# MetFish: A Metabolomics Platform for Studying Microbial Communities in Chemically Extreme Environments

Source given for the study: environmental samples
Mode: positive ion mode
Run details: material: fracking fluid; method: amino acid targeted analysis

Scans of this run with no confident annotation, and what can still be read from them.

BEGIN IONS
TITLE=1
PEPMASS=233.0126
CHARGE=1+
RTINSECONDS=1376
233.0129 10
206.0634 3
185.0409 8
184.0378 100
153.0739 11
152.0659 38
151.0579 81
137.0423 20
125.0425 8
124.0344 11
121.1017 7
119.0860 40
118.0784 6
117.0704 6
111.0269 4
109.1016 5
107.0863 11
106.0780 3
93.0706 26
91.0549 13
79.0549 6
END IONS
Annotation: Fragments with one fitting formula: 93.0706 C7H9+, 91.0549 C7H7+, 79.0549 C6H7+.

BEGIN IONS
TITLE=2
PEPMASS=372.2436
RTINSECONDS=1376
372.2415 6 C25H30N3+ precursor
357.1468 5
325.1602 3
252.0688 6
234.0585 23
206.0636 3
203.0946 16
202.0866 12
186.0916 12
175.0953 8
174.0916 66
172.1078 4
172.0760 8
171.1043 38
170.0967 100
160.0761 6
157.0889 8
146.0968 7 C10H12N+
132.0812 3
131.0731 3
131.0495 5
121.0290 5
92.1110 6
72.0452 4
END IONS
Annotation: Tentative composition C25H30N3+. Estimated probability 0.56.

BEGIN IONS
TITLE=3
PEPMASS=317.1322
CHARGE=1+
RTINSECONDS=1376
317.1315 16 C17H21N2O2S+ precursor
234.0588 32 C12H12NO2S+
202.0867 24 C12H12NO2+
186.0918 14 C12H12NO+
184.0762 7 C12H10NO+
175.0955 7
174.0917 100
171.1037 8
170.0967 41
160.0760 7 C10H10NO+
159.0681 6
146.0967 11 C10H12N+
131.0494 7 C9H7O+
123.1172 8 C9H15+
123.0810 6 C8H11O+
121.1017 7 C9H13+
113.0602 7 C6H9O2+
109.1016 10 C8H13+
101.0603 7 C5H9O2+
99.0447 7 C5H7O2+
97.0655 11 C6H9O+
95.0862 12 C7H11+
88.0223 15 C3H6NS+
83.0862 8 C6H11+
81.0706 7 C6H9+
72.0452 8 C3H6NO+
69.0707 10 C5H9+
57.0708 11 C4H9+
END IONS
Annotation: Tentative composition C17H21N2O2S+. Another ion of the same compound would help confirm this. Estimated probability 0.53.

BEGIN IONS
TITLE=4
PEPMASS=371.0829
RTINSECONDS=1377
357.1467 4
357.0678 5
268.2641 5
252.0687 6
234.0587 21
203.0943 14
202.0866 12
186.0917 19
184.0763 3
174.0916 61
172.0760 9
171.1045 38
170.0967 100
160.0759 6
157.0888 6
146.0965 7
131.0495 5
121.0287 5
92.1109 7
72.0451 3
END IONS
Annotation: Fragments with one fitting formula: 146.0965 C10H12N+. Ranked ion formulas (unconfirmed): C20H16N2NaO2S+ (score 0.09, explains 90%).

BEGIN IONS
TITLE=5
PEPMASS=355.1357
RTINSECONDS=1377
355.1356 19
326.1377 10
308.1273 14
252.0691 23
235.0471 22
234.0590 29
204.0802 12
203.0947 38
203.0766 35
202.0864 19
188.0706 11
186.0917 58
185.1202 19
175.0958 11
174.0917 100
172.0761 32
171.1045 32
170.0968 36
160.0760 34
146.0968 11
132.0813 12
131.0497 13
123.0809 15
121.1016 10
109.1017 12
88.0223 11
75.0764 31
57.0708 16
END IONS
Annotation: Fragments with one fitting formula: 146.0968 C10H12N+, 132.0813 C9H10N+, 123.0809 C8H11O+, 121.1016 C9H13+, 109.1017 C8H13+, 57.0708 C4H9+.

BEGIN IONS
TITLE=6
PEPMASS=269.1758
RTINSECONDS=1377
251.1644 18 C15H23O3+
209.1542 40 C13H21O2+
165.1642 37 C12H21+
163.1486 30 C12H19+
153.0909 22 C9H13O2+
149.1329 19 C11H17+
139.0756 22 C8H11O2+
137.0966 17 C9H13O+
135.1171 32 C10H15+
125.0964 19 C8H13O+
123.1172 57 C9H15+
123.0809 27 C8H11O+
121.1017 37 C9H13+
109.1017 84 C8H13+
107.0862 27 C8H11+
102.0378 100
97.1019 25 C7H13+
97.0654 25 C6H9O+
95.0863 68 C7H11+
93.0707 18 C7H9+
88.0222 17
85.1020 20 C6H13+
83.0862 36 C6H11+
81.0706 34 C6H9+
72.0452 25
71.0864 35 C5H11+
69.0707 35 C5H9+
57.0708 49 C4H9+
END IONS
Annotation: Ion formula C15H25O4+; adduct and structure open. Estimated probability 1.00.

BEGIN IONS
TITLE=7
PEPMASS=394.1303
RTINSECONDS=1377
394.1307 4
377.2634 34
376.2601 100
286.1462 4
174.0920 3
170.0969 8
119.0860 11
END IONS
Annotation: Fragments with one fitting formula: 119.0860 C9H11+.

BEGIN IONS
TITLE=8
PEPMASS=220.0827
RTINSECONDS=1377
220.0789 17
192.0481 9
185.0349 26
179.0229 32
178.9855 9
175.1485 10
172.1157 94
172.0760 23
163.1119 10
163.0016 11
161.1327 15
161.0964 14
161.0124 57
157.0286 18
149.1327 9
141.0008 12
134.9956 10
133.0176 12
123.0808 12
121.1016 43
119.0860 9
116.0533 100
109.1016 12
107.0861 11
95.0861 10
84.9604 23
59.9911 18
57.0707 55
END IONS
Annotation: Fragments with one fitting formula: 57.0707 C4H9+.

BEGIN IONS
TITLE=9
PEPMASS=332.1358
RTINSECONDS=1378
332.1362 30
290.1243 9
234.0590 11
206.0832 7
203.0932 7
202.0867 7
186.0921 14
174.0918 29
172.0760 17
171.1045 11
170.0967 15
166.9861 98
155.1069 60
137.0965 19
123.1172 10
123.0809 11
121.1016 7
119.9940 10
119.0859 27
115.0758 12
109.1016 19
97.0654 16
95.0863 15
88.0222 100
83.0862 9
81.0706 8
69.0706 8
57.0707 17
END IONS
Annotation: Fragments with one fitting formula: 123.1172 C9H15+, 123.0809 C8H11O+, 121.1016 C9H13+, 119.0859 C9H11+, 115.0758 C6H11O2+, 109.1016 C8H13+, 97.0654 C6H9O+, 95.0863 C7H11+, 83.0862 C6H11+, 81.0706 C6H9+, 69.0706 C5H9+, 57.0707 C4H9+.

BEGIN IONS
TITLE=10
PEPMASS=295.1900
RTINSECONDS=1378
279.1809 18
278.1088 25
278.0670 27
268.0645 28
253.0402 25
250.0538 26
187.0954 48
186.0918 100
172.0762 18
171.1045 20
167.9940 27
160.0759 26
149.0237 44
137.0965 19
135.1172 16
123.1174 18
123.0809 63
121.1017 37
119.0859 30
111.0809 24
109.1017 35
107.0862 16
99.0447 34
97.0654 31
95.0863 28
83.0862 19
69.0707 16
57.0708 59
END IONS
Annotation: Fragments with one fitting formula: 135.1172 C10H15+, 123.1174 C9H15+, 123.0809 C8H11O+, 121.1017 C9H13+, 119.0859 C9H11+, 111.0809 C7H11O+, 109.1017 C8H13+, 107.0862 C8H11+, 99.0447 C5H7O2+, 97.0654 C6H9O+, 95.0863 C7H11+, 83.0862 C6H11+, 69.0707 C5H9+, 57.0708 C4H9+.

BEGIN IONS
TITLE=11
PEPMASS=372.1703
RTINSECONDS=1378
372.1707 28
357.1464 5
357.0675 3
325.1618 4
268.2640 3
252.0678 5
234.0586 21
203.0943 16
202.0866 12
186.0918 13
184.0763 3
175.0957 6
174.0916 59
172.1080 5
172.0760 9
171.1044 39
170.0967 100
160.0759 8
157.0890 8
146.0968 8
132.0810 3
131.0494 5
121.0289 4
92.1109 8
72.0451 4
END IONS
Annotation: Likely calcium adduct ion: CaC13H33N2O5Cl+. Estimated probability 0.51.

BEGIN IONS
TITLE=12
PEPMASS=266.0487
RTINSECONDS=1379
266.0485 100 C12H12NO4S+ precursor
251.0799 5
250.0773 23
238.0529 6
224.0081 6
223.0064 76 C10H7O4S+
221.9950 4
220.9907 62
217.0740 4
202.0868 10 C12H12NO2+
187.0504 8
175.0394 11 C10H7O3+
174.0310 4
173.0794 46
172.0760 47 C11H10NO+
160.0759 5 C10H10NO+
159.0443 8 C10H7O2+
158.0924 38
158.0605 19 C10H8NO+
157.0890 62 C11H11N+•
156.0811 11 C11H10N+
143.0734 12 C10H9N+•
131.0495 4 C9H7O+
123.1175 4
119.0859 4 C9H11+
109.1018 9
95.0862 5
83.0862 4
END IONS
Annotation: C12H12NO4S+; most likely C12H11NO4S as [M+H]+. No structure assigned. Estimated probability 0.82.

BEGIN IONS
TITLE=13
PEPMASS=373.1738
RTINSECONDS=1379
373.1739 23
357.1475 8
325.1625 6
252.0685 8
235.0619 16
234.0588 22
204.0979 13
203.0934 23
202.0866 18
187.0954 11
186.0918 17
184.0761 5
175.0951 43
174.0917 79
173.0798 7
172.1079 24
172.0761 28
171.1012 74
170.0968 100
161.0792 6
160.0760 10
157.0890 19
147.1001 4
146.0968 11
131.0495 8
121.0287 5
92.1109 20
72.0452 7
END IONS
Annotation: Fragments with one fitting formula: 146.0968 C10H12N+, 72.0452 C3H6NO+.

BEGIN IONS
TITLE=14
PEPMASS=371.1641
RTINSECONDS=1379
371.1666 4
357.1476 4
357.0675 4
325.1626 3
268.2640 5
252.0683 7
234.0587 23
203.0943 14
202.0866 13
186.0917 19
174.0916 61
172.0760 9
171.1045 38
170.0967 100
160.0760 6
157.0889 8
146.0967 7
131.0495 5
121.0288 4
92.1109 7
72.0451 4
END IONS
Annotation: Fragments with one fitting formula: 146.0967 C10H12N+.

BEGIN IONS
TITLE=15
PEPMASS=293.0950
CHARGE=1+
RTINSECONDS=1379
293.0973 10 C14H17N2O3S+ precursor
250.0537 6 C12H12NO3S+
209.1300 5
202.0867 13 C12H12NO2+
187.0952 9
186.0918 100 C12H12NO+
184.0760 4 C12H10NO+
172.0760 7 C11H10NO+
158.0966 3
157.0890 4
140.1436 11
123.0809 5 C8H11O+
119.0860 3
57.0707 7 C4H9+
END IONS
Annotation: Tentative composition C14H17N2O3S+. Estimated probability 0.65.

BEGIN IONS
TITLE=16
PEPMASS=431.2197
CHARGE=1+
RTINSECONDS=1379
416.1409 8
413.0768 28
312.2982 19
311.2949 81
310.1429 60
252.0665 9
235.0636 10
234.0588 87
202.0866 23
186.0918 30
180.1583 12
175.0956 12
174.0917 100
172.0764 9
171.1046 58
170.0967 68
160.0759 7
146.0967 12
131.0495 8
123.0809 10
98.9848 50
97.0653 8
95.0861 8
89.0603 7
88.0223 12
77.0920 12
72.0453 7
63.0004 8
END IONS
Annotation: Fragments with one fitting formula: 146.0967 C10H12N+, 123.0809 C8H11O+, 97.0653 C6H9O+, 95.0861 C7H11+, 89.0603 C4H9O2+, 72.0453 C3H6NO+.

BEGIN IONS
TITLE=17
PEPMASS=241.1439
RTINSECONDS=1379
205.1954 5
182.1262 8
181.1226 87 C11H17O2+
155.0705 38 C8H11O3+
153.1277 21 C10H17O+
149.1329 8 C11H17+
139.1120 6 C9H15O+
135.1172 10 C10H15+
127.0757 8 C7H11O2+
123.1173 6 C9H15+
121.1016 7 C9H13+
119.9940 10
111.1174 7 C8H15+
111.0809 15 C7H11O+
109.1017 10 C8H13+
109.0653 12 C7H9O+
107.0860 6 C8H11+
97.1018 12 C7H13+
95.0862 11 C7H11+
88.0222 17
87.0811 100 C5H11O+
85.1019 6 C6H13+
85.0655 5 C5H9O+
83.0862 11 C6H11+
81.0706 9 C6H9+
71.0863 10 C5H11+
69.0707 35 C5H9+
57.0707 36 C4H9+
END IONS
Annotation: Tentative composition C13H21O4+. Estimated probability 0.83.
Candidates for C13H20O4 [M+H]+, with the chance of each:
- 3,3-dimethyl-1,5-dioxacyclotridec-9-ene-6,13-dione, CC1(C)COC(=O)CCC=CCCC(=O)OC1 (0.09)
- 5,5-dimethyl-3,7-dioxabicyclo[7.2.2]tridecane-2,8-dione, CC1(C)COC(=O)C2CCC(CC2)C(=O)OC1 (0.04)
- none of these (0.87)

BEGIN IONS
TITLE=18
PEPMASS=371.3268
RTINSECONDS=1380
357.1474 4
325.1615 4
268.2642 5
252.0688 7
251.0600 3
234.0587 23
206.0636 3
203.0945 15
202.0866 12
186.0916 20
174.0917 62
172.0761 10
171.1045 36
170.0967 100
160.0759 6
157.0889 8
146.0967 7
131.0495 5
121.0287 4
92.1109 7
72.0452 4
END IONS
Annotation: Fragments with one fitting formula: 146.0967 C10H12N+. Ranked ion formulas (unconfirmed): C21H43N2O3+ (score 0.49, explains 78%).

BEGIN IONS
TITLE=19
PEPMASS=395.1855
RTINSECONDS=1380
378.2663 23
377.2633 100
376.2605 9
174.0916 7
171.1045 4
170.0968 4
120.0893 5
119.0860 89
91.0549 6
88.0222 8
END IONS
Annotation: Tentative composition C24H27O5+. Another ion of the same compound would help confirm this. Some main peaks are unassigned, so the spectrum may be mixed.
